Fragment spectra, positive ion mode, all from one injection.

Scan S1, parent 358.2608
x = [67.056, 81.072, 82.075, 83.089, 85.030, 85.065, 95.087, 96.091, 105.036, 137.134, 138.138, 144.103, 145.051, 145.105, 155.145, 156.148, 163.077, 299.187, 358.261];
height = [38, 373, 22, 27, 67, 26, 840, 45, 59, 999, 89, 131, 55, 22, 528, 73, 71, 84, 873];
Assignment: Likely formula C19H35NO5 ([M+H]+, ion C19H36NO5+). RT = 4.7 min.
Peaks:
- 358.261 = C19H36NO5+ (precursor)
- 299.187 = C16H27O5+ loss of C3H9N
- 163.077 = C10H11O2+
- 155.145 = C10H19O+
- 145.051 = C6H9O4+
- 144.103 = C7H14NO2+
- 137.134 = C10H17+
- 105.036 = C7H5O+
- 95.087 = C7H11+
- 85.030 = C4H5O2+
- 81.072 = C6H9+

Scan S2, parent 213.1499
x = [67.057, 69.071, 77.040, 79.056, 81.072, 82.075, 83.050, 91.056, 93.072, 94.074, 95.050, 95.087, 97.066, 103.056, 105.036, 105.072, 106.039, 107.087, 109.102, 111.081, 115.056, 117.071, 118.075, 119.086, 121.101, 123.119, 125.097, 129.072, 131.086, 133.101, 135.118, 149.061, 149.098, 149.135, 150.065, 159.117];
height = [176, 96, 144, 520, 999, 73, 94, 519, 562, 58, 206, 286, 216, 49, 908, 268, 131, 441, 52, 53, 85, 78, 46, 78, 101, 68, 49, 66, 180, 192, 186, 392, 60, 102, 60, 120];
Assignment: The ion is C12H21O3+. This scan alone may not settle the call. RT = 4.7 min.
Peaks:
- 159.117 = C12H15+ loss of 3 H2O
- 149.135 = C11H17+ loss of CH2O2 + H2O
- 149.098 = C10H13O+ loss of C2H8O2
- 135.118 = C10H15+ loss of C2H6O3
- 133.101 = C10H13+ loss of C2H8O3
- 131.086 = C10H11+ loss of C2H10O3
- 129.072 = C10H9+ loss of C2H12O3
- 125.097 = C8H13O+ loss of C4H8O2
- 123.119 = C9H15+ loss of C3H6O3
- 121.101 = C9H13+ loss of C3H8O3
- 119.086 = C9H11+ loss of C3H10O3
- 117.071 = C9H9+ loss of C3H12O3
- 115.056 = C9H7+ loss of C3H14O3
- 111.081 = C7H11O+
- 109.102 = C8H13+
- 107.087 = C8H11+
- 105.072 = C8H9+
- 105.036 = C7H5O+
- 103.056 = C8H7+
- 97.066 = C6H9O+
- 95.087 = C7H11+
- 95.050 = C6H7O+
- 93.072 = C7H9+
- 91.056 = C7H7+
- 83.050 = C5H7O+
- 81.072 = C6H9+
- 79.056 = C6H7+
- 77.040 = C6H5+
- 69.071 = C5H9+

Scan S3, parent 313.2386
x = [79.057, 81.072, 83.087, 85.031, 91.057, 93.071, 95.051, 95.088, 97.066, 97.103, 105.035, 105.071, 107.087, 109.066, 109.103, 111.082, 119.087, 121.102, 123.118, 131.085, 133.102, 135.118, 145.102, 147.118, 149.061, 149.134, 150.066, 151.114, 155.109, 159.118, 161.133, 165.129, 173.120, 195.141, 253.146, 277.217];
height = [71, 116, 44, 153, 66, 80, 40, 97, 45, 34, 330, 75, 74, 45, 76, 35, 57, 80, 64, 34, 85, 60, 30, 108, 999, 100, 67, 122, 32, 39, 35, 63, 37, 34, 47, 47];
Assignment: Tentative composition C18H33O4+. RT = 4.7 min.
Peaks:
- 277.217 = C18H29O2+ loss of 2 H2O
- 165.129 = C11H17O+
- 151.114 = C10H15O+
- 149.134 = C11H17+
- 149.061 = C9H9O2+
- 147.118 = C11H15+
- 135.118 = C10H15+
- 133.102 = C10H13+
- 123.118 = C9H15+
- 121.102 = C9H13+
- 119.087 = C9H11+
- 109.103 = C8H13+
- 109.066 = C7H9O+
- 107.087 = C8H11+
- 105.071 = C8H9+
- 105.035 = C7H5O+
- 97.066 = C6H9O+
- 95.088 = C7H11+
- 95.051 = C6H7O+
- 93.071 = C7H9+
- 85.031 = C4H5O2+
- 83.087 = C6H11+
- 81.072 = C6H9+

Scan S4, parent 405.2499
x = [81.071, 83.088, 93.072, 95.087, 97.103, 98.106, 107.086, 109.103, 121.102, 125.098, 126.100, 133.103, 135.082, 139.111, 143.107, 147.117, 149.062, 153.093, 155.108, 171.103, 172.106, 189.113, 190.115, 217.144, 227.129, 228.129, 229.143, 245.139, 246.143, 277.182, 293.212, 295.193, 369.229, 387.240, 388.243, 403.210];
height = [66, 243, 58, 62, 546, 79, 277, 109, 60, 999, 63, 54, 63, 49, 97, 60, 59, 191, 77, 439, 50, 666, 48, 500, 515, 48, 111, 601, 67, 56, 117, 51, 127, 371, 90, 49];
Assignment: Tentative composition C20H37O8+. RT = 4.7 min.
Peaks:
- 387.240 = C20H35O7+ loss of H2O
- 369.229 = C20H33O6+ loss of 2 H2O
- 295.193 = C17H27O4+
- 293.212 = C18H29O3+
- 277.182 = C17H25O3+
- 245.139 = C12H21O5+
- 229.143 = C12H21O4+
- 227.129 = C12H19O4+
- 217.144 = C11H21O4+
- 189.113 = C9H17O4+
- 171.103 = C9H15O3+
- 155.108 = C9H15O2+
- 153.093 = C9H13O2+
- 149.062 = C9H9O2+
- 147.117 = C11H15+
- 143.107 = C8H15O2+
- 139.111 = C9H15O+
- 135.082 = C9H11O+
- 133.103 = C10H13+
- 125.098 = C8H13O+
- 121.102 = C9H13+
- 109.103 = C8H13+
- 107.086 = C8H11+
- 97.103 = C7H13+
- 95.087 = C7H11+
- 83.088 = C6H11+
- 81.071 = C6H9+

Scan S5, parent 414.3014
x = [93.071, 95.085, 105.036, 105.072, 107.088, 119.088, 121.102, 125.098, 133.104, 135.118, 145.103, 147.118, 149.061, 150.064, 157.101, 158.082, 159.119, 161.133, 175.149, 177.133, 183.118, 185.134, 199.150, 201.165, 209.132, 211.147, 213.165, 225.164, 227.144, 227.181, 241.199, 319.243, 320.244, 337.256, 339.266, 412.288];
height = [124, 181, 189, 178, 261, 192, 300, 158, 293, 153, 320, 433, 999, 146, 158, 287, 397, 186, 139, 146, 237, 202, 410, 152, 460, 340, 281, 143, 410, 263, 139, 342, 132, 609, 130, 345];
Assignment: Likely Glycoursodeoxycholic acid, CC(CCC(=O)NCC(=O)O)C1CCC2C3C(O)CC4CC(O)CCC4(C)C3CCC12C or a close isomer (C26H43NO5, [M+H-2H2O]+). Likely class: Steroids and steroid derivatives. RT = 4.8 min.
Peaks:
- 337.256 = C24H33O+ loss of C2H7NO2
- 319.243 = C24H31+ loss of C2H9NO3
- 241.199 = C18H25+
- 227.181 = C17H23+
- 227.144 = C16H19O+
- 225.164 = C17H21+
- 213.165 = C16H21+
- 211.147 = C16H19+
- 209.132 = C16H17+
- 201.165 = C15H21+
- 199.150 = C15H19+
- 185.134 = C14H17+
- 183.118 = C14H15+
- 175.149 = C13H19+
- 161.133 = C12H17+
- 159.119 = C12H15+
- 158.082 = C7H12NO3+
- 157.101 = C12H13+
- 149.061 = C9H9O2+
- 147.118 = C11H15+
- 145.103 = C11H13+
- 135.118 = C10H15+
- 133.104 = C10H13+
- 125.098 = C8H13O+
- 121.102 = C9H13+
- 119.088 = C9H11+
- 107.088 = C8H11+
- 105.072 = C8H9+
- 105.036 = C7H5O+
- 95.085 = C7H11+
- 93.071 = C7H9+

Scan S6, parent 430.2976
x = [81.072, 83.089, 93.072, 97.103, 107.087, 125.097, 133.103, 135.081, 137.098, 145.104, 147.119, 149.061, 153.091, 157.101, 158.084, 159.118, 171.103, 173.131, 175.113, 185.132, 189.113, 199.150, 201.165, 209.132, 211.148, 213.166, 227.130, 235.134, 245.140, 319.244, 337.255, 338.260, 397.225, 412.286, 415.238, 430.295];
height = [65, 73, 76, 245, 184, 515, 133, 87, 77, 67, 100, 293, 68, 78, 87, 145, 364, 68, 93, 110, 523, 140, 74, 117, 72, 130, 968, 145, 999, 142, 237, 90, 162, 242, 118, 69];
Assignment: Tentatively glycohyocholic acid, CC(CCC(=O)NCC(=O)O)C1CCC2C3C(O)C(O)C4CC(O)CCC4(C)C3CCC12C or a related isomer (C26H43NO6, [M+H-2H2O]+). RT = 4.8 min.
Peaks:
- 430.295 = C26H40NO4+ (precursor)
- 412.286 = C26H38NO3+ loss of H2O
- 337.255 = C24H33O+ loss of C2H7NO3
- 319.244 = C24H31+
- 235.134 = C14H19O3+
- 227.130 = C12H19O4+
- 213.166 = C16H21+
- 211.148 = C16H19+
- 209.132 = C16H17+
- 201.165 = C15H21+
- 199.150 = C15H19+
- 189.113 = C9H17O4+
- 185.132 = C14H17+
- 175.113 = C12H15O+
- 171.103 = C9H15O3+
- 159.118 = C12H15+
- 157.101 = C12H13+
- 153.091 = C9H13O2+
- 149.061 = C9H9O2+
- 147.119 = C11H15+
- 137.098 = C9H13O+
- 135.081 = C9H11O+
- 133.103 = C10H13+
- 125.097 = C8H13O+
- 107.087 = C8H11+
- 97.103 = C7H13+
- 93.072 = C7H9+
Candidates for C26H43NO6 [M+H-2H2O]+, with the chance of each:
- glycohyocholic acid, CC(CCC(=O)NCC(=O)O)C1CCC2C3C(O)C(O)C4CC(O)CCC4(C)C3CCC12C (8%)
- glycocholic acid, CC(CCC(=O)NCC(=O)O)C1CCC2C3C(O)CC4CC(O)CCC4(C)C3CC(O)C12C (5%)
- other (87%)

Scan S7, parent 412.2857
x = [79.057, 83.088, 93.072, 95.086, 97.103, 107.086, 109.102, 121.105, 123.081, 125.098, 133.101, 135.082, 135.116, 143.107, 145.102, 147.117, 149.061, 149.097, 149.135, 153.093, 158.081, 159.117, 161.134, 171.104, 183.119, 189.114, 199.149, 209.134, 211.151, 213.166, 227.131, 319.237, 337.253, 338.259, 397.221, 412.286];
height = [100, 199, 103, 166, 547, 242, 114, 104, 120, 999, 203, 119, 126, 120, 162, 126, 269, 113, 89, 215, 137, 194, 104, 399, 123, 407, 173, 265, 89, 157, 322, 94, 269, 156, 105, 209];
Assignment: Tentative composition C26H38NO3+. Possibly formed in the source. RT = 4.8 min.
Peaks:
- 412.286 = C26H38NO3+ (precursor)
- 337.253 = C24H33O+ loss of C2H5NO2
- 213.166 = C16H21+
- 211.151 = C16H19+
- 209.134 = C16H17+
- 199.149 = C15H19+
- 183.119 = C14H15+
- 171.104 = C9H15O3+
- 161.134 = C12H17+
- 159.117 = C12H15+
- 158.081 = C7H12NO3+
- 153.093 = C9H13O2+
- 149.135 = C11H17+
- 149.097 = C10H13O+
- 149.061 = C9H9O2+
- 147.117 = C11H15+
- 145.102 = C11H13+
- 143.107 = C8H15O2+
- 135.116 = C10H15+
- 135.082 = C9H11O+
- 133.101 = C10H13+
- 125.098 = C8H13O+
- 123.081 = C8H11O+
- 109.102 = C8H13+
- 107.086 = C8H11+
- 97.103 = C7H13+
- 95.086 = C7H11+
- 93.072 = C7H9+
- 83.088 = C6H11+

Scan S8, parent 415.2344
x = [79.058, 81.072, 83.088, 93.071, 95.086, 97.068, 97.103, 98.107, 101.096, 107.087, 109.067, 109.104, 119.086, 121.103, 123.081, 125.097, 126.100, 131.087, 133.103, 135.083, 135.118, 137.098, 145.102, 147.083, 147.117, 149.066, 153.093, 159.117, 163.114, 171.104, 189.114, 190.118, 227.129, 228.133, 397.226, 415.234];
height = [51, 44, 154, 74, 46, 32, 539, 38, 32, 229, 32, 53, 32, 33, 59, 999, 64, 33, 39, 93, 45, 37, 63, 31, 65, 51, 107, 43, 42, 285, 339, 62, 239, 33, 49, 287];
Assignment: Tentative composition C21H35O8+. RT = 4.8 min.
Peaks:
- 415.234 = C21H35O8+ (precursor)
- 397.226 = C21H33O7+ loss of H2O
- 227.129 = C12H19O4+
- 189.114 = C9H17O4+
- 171.104 = C9H15O3+
- 163.114 = C11H15O+
- 159.117 = C12H15+
- 153.093 = C9H13O2+
- 147.117 = C11H15+
- 145.102 = C11H13+
- 135.118 = C10H15+
- 135.083 = C9H11O+
- 125.097 = C8H13O+
- 123.081 = C8H11O+
- 109.104 = C8H13+
- 107.087 = C8H11+
- 97.103 = C7H13+
- 95.086 = C7H11+
- 93.071 = C7H9+
- 83.088 = C6H11+
- 81.072 = C6H9+

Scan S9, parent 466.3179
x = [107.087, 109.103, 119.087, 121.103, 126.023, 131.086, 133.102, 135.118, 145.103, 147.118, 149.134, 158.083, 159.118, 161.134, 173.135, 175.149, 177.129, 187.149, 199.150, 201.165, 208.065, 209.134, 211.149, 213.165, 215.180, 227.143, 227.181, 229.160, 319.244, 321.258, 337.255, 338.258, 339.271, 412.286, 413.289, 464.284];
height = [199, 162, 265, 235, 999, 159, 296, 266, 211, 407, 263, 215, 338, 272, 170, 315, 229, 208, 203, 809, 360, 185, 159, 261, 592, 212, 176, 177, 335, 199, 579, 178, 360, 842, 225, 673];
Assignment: Tentative composition C26H44NO6+. RT = 4.8 min.
Peaks:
- 412.286 = C26H38NO3+ loss of 3 H2O
- 339.271 = C24H35O+
- 337.255 = C24H33O+
- 321.258 = C24H33+
- 319.244 = C24H31+
- 229.160 = C16H21O+
- 227.181 = C17H23+
- 227.143 = C16H19O+
- 215.180 = C16H23+
- 213.165 = C16H21+
- 211.149 = C16H19+
- 209.134 = C16H17+
- 201.165 = C15H21+
- 199.150 = C15H19+
- 187.149 = C14H19+
- 177.129 = C12H17O+
- 175.149 = C13H19+
- 173.135 = C13H17+
- 161.134 = C12H17+
- 159.118 = C12H15+
- 158.083 = C7H12NO3+
- 149.134 = C11H17+
- 147.118 = C11H15+
- 145.103 = C11H13+
- 135.118 = C10H15+
- 133.102 = C10H13+
- 131.086 = C10H11+
- 121.103 = C9H13+
- 119.087 = C9H11+
- 109.103 = C8H13+
- 107.087 = C8H11+

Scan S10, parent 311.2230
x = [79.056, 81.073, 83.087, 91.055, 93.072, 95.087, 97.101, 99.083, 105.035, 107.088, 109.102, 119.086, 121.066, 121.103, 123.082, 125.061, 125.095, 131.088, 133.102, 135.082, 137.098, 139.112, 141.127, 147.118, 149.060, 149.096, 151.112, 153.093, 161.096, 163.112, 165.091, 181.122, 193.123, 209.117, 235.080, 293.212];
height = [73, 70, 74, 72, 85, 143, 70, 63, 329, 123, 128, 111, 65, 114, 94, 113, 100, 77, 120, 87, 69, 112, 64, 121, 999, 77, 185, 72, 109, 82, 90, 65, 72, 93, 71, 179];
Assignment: Likely formula C18H30O4 ([M+H]+, ion C18H31O4+). RT = 4.9 min.
Peaks:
- 293.212 = C18H29O3+ loss of H2O
- 209.117 = C12H17O3+
- 193.123 = C12H17O2+
- 181.122 = C11H17O2+
- 165.091 = C10H13O2+
- 163.112 = C11H15O+
- 161.096 = C11H13O+
- 153.093 = C9H13O2+
- 151.112 = C10H15O+
- 149.096 = C10H13O+
- 149.060 = C9H9O2+
- 147.118 = C11H15+
- 141.127 = C9H17O+
- 139.112 = C9H15O+
- 137.098 = C9H13O+
- 135.082 = C9H11O+
- 133.102 = C10H13+
- 131.088 = C10H11+
- 125.061 = C7H9O2+
- 123.082 = C8H11O+
- 121.103 = C9H13+
- 121.066 = C8H9O+
- 119.086 = C9H11+
- 109.102 = C8H13+
- 107.088 = C8H11+
- 105.035 = C7H5O+
- 99.083 = C6H11O+
- 97.101 = C7H13+
- 95.087 = C7H11+
- 93.072 = C7H9+
- 91.055 = C7H7+
- 83.087 = C6H11+
- 79.056 = C6H7+

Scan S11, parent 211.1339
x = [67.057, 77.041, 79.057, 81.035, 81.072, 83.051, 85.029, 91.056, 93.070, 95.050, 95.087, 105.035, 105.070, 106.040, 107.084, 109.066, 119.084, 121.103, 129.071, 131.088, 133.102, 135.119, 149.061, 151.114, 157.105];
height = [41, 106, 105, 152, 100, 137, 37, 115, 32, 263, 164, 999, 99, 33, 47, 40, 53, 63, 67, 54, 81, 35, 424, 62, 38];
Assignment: Likely formula C12H18O3 ([M+H]+, ion C12H19O3+). RT = 5.0 min.
Peaks:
- 151.114 = C10H15O+ loss of C2H4O2
- 149.061 = C9H9O2+ loss of C3H10O
- 133.102 = C10H13+ loss of C2H6O3
- 131.088 = C10H11+ loss of C2H8O3
- 129.071 = C10H9+ loss of C2H10O3
- 121.103 = C9H13+ loss of C3H6O3
- 109.066 = C7H9O+
- 105.070 = C8H9+
- 105.035 = C7H5O+
- 95.087 = C7H11+
- 95.050 = C6H7O+
- 91.056 = C7H7+
- 83.051 = C5H7O+
- 81.072 = C6H9+
- 81.035 = C5H5O+
- 67.057 = C5H7+

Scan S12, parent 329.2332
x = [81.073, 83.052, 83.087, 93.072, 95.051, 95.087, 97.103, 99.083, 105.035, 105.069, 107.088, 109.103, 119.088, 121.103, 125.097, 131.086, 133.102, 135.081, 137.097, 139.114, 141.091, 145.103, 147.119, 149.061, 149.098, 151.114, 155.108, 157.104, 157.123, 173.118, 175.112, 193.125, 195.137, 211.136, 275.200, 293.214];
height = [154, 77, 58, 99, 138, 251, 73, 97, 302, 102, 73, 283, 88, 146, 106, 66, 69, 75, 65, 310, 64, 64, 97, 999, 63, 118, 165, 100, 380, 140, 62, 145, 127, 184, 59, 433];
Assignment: Tentatively the lipid FA 18:2;O3 (C18H32O5, [M+H]+). RT = 5.0 min.
Peaks:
- 293.214 = C18H29O3+ loss of 2 H2O
- 275.200 = C18H27O2+ loss of 3 H2O
- 211.136 = C12H19O3+
- 195.137 = C12H19O2+
- 175.112 = C12H15O+
- 173.118 = C9H17O3+
- 157.123 = C9H17O2+
- 157.104 = C12H13+
- 155.108 = C9H15O2+
- 151.114 = C10H15O+
- 149.098 = C10H13O+
- 149.061 = C9H9O2+
- 147.119 = C11H15+
- 145.103 = C11H13+
- 141.091 = C8H13O2+
- 139.114 = C9H15O+
- 137.097 = C9H13O+
- 135.081 = C9H11O+
- 133.102 = C10H13+
- 131.086 = C10H11+
- 125.097 = C8H13O+
- 121.103 = C9H13+
- 119.088 = C9H11+
- 109.103 = C8H13+
- 107.088 = C8H11+
- 105.069 = C8H9+
- 105.035 = C7H5O+
- 97.103 = C7H13+
- 95.087 = C7H11+
- 95.051 = C6H7O+
- 93.072 = C7H9+
- 83.087 = C6H11+

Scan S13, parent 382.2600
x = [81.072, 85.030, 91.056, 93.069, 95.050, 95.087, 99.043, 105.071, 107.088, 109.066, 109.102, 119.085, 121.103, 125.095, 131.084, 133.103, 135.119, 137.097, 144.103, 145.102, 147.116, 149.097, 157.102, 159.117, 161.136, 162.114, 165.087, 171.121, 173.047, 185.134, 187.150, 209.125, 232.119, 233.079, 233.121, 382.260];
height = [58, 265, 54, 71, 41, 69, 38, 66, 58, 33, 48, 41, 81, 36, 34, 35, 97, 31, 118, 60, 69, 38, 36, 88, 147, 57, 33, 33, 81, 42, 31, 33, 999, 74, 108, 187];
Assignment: Tentatively the lipid CAR 14:3;O (C21H35NO5, [M+H]+). This scan alone may not settle the call. RT = 5.0 min.
Peaks:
- 382.260 = C21H36NO5+ (precursor)
- 232.119 = C10H18NO5+
- 185.134 = C14H17+
- 173.047 = C7H9O5+
- 162.114 = C7H16NO3+
- 159.117 = C12H15+
- 147.116 = C11H15+
- 145.102 = C11H13+
- 144.103 = C7H14NO2+
- 135.119 = C10H15+
- 121.103 = C9H13+
- 119.085 = C9H11+
- 109.102 = C8H13+
- 105.071 = C8H9+
- 95.087 = C7H11+
- 95.050 = C6H7O+
- 93.069 = C7H9+
- 91.056 = C7H7+
- 85.030 = C4H5O2+

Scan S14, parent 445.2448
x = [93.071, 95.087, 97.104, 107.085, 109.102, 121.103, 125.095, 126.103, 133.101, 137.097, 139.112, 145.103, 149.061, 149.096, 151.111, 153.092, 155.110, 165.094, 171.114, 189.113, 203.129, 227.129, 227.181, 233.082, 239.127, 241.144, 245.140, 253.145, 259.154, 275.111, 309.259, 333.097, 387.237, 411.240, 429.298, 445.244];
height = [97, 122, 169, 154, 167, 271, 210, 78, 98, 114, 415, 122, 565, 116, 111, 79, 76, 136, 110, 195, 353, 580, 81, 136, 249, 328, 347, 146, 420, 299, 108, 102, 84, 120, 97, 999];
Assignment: Tentative formulas, best first: C22H37O9+ 0.71; C26H37O4S+ 0.15; C20H38NaO9+ 0.11. If right, neutral C22H36O9, [M+H]+. Under C22H37O9+: main product ions: 387.237 C20H35O7+, 259.154 C13H23O5+, 253.145 C14H21O4+, 245.140 C12H21O5+, 241.144 C13H21O4+, 239.127 C13H19O4+, 233.082 C13H13O4+, 227.181 C17H23+, 227.129 C12H19O4+, 203.129 C10H19O4+, 189.113 C9H17O4+, 165.094 C10H13O2+, 155.110 C9H15O2+, 153.092 C9H13O2+, 151.111 C10H15O+, 149.096 C10H13O+, 149.061 C9H9O2+, 145.103 C11H13+, 139.112 C9H15O+, 137.097 C9H13O+, 133.101 C10H13+, 125.095 C8H13O+, 121.103 C9H13+, 109.102 C8H13+, 107.085 C8H11+, 95.087 C7H11+, 93.071 C7H9+. RT = 5.0 min

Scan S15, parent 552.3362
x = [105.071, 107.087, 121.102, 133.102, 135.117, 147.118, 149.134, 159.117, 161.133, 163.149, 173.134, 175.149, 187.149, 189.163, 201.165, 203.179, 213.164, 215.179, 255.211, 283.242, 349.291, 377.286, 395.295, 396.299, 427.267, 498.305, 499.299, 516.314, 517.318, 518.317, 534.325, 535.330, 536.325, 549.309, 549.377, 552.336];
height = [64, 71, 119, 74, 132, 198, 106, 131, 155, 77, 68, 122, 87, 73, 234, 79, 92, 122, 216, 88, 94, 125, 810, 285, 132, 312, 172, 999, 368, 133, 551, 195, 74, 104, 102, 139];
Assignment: Tentative composition C30H50NO6S+. This scan alone may not settle the call. RT = 5.2 min.
Peaks:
- 552.336 = C30H50NO6S+ (precursor)
- 534.325 = C30H48NO5S+ loss of H2O
- 516.314 = C30H46NO4S+ loss of 2 H2O
- 498.305 = C30H44NO3S+ loss of 3 H2O
- 427.267 = C27H39O2S+
- 395.295 = C27H39O2+
- 283.242 = C21H31+
- 255.211 = C19H27+
- 215.179 = C16H23+
- 213.164 = C16H21+
- 203.179 = C15H23+
- 201.165 = C15H21+
- 187.149 = C14H19+
- 175.149 = C13H19+
- 173.134 = C13H17+
- 163.149 = C12H19+
- 161.133 = C12H17+
- 159.117 = C12H15+
- 149.134 = C11H17+
- 147.118 = C11H15+
- 135.117 = C10H15+
- 133.102 = C10H13+
- 121.102 = C9H13+
- 107.087 = C8H11+
- 105.071 = C8H9+

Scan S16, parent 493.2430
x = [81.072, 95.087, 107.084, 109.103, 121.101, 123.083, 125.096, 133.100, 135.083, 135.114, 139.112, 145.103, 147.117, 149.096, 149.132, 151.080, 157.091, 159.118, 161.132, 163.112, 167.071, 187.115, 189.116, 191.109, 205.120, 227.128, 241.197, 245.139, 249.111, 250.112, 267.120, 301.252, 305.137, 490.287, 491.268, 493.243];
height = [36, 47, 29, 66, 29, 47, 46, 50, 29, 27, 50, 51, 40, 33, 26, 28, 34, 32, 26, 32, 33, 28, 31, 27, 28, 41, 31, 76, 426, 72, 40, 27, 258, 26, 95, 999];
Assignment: Tentative composition C24H38NaO9+. This scan alone may not settle the call. RT = 5.2 min.
Peaks:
- 493.243 = C24H38NaO9+ (precursor)
- 241.197 = C18H25+
- 205.120 = C11H18NaO2+
- 191.109 = C12H15O2+
- 189.116 = C9H17O4+
- 187.115 = C13H15O+
- 159.118 = C12H15+
- 145.103 = C11H13+
- 139.112 = C9H15O+
- 135.083 = C9H11O+
- 125.096 = C8H13O+
- 123.083 = C8H11O+
- 109.103 = C8H13+
- 95.087 = C7H11+
- 81.072 = C6H9+

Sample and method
Organism or sample type: Homo sapiens
Mass spectrometer: maXis
Preparation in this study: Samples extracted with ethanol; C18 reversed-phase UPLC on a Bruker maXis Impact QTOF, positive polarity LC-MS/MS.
Method: C18 RP-UPLC maXis Impact positive mode
Clinical group: healthy late preterm infant
Material: feces
MassIVE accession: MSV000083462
